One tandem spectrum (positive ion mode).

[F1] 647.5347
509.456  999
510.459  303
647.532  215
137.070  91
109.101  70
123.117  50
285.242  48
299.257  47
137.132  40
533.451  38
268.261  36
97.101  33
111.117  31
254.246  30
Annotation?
Ion C37H72N2NaO5+, likely [M+Na]+ of C37H72N2O5; structure open. Estimated probability 0.83. Eluted at 545 s.
Candidates for C37H72N2O5 [M+Na]+, with the chance of each: Ornithine-containing lipid, CC(C)CCCCCCCCCCCC(=O)OC(CCCCCCCCCCCC(C)C)CC(=O)NC(CCCN)C(=O)O, p=0.11; NAOrn 15:0/17:0, CCCCCCCCCCCCCCC(=O)OC(CCCCCCCC)CCCCCCCC(=O)NC(CCCN)C(=O)O, p=0.07; something else, p=0.82
Fragment ions: 647.532 = C37H72N2NaO5+ precursor; 285.242 = C17H33O3+; 137.070 = C5H10N2NaO+; 123.117 = C9H15+; 109.101 = C8H13+

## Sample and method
Organism: Escherichia coli
MS platform: impact HD
Extract: methanol-water (4:1)
Strain: BL21
Study: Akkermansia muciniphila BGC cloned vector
Keywords: Gut microbiome, Akkermansia muciniphila
